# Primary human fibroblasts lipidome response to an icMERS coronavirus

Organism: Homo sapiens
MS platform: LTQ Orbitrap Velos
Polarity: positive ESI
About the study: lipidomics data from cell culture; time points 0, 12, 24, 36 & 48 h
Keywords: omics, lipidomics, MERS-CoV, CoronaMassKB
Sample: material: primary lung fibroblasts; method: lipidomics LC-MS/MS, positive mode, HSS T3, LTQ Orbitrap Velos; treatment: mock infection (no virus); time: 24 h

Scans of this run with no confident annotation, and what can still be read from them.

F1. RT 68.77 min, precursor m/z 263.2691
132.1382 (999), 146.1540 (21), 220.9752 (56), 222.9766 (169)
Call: Ion formula probably C14H35N2O2+.
Peak formulas, by exact mass: 132.1382 = C7H18NO+

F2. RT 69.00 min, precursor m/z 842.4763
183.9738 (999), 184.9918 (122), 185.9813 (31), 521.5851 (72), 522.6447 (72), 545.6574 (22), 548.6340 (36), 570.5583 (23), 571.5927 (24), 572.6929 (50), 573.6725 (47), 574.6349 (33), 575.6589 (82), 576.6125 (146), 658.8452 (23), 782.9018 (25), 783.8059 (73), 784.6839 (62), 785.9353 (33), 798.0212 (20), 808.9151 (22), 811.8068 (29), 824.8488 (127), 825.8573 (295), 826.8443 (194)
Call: Ion formula probably C41H64N9O10+. A better scan would help confirm this.

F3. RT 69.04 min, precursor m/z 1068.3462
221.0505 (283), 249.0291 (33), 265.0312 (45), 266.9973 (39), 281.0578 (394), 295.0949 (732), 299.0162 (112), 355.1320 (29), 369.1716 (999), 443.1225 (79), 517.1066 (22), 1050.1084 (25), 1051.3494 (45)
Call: Reads as siloxane background ion. A better scan would help confirm this.

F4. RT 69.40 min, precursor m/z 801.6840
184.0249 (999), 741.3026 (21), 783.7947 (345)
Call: Ion formula probably C46H94N2O6P+.

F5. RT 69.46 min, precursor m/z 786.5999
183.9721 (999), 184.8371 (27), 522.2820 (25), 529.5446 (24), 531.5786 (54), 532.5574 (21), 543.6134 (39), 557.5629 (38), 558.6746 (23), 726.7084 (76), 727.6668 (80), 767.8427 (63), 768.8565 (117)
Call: Ion formula probably C44H85NO8P+. Some main peaks are unassigned, so the spectrum may be mixed.

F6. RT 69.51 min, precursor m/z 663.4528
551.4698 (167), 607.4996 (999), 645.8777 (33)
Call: Ion formula C42H64O4P+; adduct and structure open. A better scan would help confirm this. Some main peaks are unassigned, so the spectrum may be mixed.

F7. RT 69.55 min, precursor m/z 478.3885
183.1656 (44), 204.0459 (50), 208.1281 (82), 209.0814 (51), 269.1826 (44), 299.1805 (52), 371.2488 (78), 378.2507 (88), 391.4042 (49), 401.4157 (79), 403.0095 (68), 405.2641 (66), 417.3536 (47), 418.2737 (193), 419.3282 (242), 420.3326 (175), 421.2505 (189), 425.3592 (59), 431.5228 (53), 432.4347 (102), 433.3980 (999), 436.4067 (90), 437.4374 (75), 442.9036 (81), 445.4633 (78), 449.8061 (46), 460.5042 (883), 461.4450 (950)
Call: Ion formula probably C29H52NO4+. A better scan would help confirm this.

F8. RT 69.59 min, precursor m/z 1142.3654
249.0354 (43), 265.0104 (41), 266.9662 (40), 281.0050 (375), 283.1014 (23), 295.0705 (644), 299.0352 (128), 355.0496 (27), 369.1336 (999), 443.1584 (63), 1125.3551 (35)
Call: Reads as siloxane background ion. A better scan would help confirm this.

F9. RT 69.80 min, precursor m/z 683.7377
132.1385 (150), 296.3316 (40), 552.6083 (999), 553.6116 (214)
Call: Reads as inorganic or metal-containing ion.

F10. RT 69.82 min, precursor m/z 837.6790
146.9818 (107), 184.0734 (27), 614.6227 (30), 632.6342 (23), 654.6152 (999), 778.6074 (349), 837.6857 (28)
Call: Likely the lipid SM 42:1;O2 (C47H95N2O6P, [M+Na]+).
Peak formulas, by exact mass: 837.6857 = precursor; 778.6074 = C44H86NNaO6P+; 146.9818 = C2H5NaO4P+

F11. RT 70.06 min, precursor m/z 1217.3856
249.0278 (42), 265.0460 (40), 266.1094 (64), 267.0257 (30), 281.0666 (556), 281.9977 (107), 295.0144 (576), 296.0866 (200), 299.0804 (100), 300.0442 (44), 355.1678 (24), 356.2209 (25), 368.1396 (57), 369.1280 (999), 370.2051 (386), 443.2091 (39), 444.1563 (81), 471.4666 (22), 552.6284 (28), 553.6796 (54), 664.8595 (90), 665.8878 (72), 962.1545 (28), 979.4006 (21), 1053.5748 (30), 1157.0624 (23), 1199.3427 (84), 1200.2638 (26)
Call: Reads as siloxane background ion. A better scan would help confirm this.

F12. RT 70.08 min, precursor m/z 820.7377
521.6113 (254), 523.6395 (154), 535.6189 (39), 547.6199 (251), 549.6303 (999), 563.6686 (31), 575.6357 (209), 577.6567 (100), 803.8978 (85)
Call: Ion formula probably C51H98NO6+.
Peak formulas, by exact mass: 549.6303 = C39H81+; 547.6199 = C39H79+

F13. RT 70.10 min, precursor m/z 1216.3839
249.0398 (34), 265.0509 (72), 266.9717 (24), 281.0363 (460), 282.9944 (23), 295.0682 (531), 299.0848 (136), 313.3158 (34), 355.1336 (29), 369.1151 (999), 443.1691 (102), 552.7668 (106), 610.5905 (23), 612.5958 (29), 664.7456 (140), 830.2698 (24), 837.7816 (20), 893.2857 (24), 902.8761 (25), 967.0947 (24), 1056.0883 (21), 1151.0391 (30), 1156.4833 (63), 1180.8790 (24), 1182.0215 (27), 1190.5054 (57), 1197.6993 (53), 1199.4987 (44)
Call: Reads as siloxane background ion. A better scan would help confirm this.

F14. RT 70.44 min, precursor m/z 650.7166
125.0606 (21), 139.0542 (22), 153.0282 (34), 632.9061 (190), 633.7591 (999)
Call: Reads as inorganic or metal-containing ion. A better scan would help confirm this.

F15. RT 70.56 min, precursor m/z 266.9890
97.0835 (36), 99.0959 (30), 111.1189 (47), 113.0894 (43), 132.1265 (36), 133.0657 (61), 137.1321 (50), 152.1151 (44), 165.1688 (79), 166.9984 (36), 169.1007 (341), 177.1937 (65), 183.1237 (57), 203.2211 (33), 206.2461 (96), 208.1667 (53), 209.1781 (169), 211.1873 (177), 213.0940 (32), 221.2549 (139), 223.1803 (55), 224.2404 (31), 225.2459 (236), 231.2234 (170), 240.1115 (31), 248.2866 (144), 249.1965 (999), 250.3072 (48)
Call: Reads as inorganic or metal-containing ion. A better scan would help confirm this.

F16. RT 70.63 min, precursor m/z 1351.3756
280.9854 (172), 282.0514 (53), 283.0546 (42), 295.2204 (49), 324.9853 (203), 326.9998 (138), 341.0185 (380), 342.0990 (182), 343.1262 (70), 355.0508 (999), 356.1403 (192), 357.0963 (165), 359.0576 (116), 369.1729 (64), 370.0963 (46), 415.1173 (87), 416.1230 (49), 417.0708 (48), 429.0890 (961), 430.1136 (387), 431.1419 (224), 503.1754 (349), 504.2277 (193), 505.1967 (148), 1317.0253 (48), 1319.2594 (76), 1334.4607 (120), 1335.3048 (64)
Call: Reads as siloxane background ion. A better scan would help confirm this.

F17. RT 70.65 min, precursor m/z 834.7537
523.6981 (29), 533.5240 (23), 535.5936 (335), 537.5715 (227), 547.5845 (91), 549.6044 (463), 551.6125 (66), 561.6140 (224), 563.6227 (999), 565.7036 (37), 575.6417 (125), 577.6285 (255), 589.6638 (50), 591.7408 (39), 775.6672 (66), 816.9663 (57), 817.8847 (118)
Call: Ion formula probably C52H100NO6+. A better scan would help confirm this.

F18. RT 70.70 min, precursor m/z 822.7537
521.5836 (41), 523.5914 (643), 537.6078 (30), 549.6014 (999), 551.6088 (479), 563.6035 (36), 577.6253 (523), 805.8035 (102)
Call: Ion formula probably C51H100NO6+. A better scan would help confirm this.

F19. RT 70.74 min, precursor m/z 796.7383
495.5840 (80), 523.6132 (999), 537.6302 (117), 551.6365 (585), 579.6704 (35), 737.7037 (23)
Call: Ion formula probably C49H98NO6+.
